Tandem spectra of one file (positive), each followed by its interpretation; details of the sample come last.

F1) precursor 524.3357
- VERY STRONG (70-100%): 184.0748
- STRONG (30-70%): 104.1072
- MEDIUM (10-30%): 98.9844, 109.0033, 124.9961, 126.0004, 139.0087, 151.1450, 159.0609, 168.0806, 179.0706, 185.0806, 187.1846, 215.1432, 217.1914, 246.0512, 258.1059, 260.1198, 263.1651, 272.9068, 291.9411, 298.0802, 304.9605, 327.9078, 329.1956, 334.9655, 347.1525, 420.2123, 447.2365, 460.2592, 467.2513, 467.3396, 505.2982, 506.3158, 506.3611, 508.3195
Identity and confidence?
Ion formula probably C25H51NO8P+. Estimated probability 0.80. It comes off at 5.9 min.

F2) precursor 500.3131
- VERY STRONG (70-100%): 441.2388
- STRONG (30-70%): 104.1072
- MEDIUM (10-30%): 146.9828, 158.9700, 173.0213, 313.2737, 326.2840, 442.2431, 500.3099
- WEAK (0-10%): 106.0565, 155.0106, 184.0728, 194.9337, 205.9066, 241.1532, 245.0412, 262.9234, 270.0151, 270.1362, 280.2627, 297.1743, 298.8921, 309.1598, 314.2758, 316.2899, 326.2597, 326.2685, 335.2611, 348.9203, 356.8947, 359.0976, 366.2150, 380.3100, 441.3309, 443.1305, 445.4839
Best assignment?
Losses from the precursor: C3H9N to 441.2388. A weak lead: LPC O-16:2, C24H48NO6P, [M+Na]+. Another ion of the same compound would help confirm this. Estimated probability 0.52. It comes off at 5.9 min.

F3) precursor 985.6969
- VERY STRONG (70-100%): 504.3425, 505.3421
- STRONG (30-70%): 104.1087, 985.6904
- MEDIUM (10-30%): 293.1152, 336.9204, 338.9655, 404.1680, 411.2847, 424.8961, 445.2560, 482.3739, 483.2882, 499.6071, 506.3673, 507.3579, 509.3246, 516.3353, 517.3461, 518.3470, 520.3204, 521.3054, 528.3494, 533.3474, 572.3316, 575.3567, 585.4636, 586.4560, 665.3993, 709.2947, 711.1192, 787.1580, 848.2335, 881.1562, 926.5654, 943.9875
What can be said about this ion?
A weak lead: LPC O-16:0, C24H52NO6P, [2M+Na]+. Another ion of the same compound would help confirm this. Estimated probability 0.58. It comes off at 6.4 min.

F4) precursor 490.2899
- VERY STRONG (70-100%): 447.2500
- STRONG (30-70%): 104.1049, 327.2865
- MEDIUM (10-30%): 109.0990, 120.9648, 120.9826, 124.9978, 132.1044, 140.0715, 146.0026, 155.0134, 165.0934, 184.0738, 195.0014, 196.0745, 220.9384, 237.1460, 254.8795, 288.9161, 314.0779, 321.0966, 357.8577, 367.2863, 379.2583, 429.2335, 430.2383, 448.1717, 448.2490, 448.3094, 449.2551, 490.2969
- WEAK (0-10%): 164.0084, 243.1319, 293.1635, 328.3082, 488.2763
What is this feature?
A weak lead: LPE 17:0, C22H46NO7P, [M+Na]+. Estimated probability 0.58. It comes off at 6.4 min.

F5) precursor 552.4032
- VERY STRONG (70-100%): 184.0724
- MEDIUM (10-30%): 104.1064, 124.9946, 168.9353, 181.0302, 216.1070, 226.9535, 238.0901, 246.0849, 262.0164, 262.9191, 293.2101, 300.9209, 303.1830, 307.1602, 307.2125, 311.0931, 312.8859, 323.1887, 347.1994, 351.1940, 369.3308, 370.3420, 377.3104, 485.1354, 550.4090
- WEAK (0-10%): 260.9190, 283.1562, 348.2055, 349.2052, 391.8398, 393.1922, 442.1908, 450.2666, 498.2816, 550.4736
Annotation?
Ion formula probably C28H59NO7P+. A better scan would help confirm this. It comes off at 7.5 min.

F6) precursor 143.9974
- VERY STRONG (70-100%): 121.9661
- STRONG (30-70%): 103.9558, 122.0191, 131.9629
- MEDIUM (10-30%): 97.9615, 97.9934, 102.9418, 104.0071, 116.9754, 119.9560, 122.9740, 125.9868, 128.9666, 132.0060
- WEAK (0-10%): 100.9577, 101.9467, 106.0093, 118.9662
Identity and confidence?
Likely inorganic or metal-containing ion. A better scan would help confirm this. Estimated probability 0.55. It comes off at 13.4 min.

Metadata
Species named by the depositors: Scleractinia
MS platform: maXis
Preparation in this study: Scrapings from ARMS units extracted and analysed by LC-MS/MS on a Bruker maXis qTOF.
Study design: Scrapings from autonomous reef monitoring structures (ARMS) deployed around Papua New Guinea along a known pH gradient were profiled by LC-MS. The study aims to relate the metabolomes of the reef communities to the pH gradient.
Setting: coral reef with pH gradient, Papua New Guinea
Method: maXis qTOF LC-MS
Material: ARMS unit scrapings
Project: Papua New Guinea pH gradient ARMS
Keywords: marine, coral, ARMS
MassIVE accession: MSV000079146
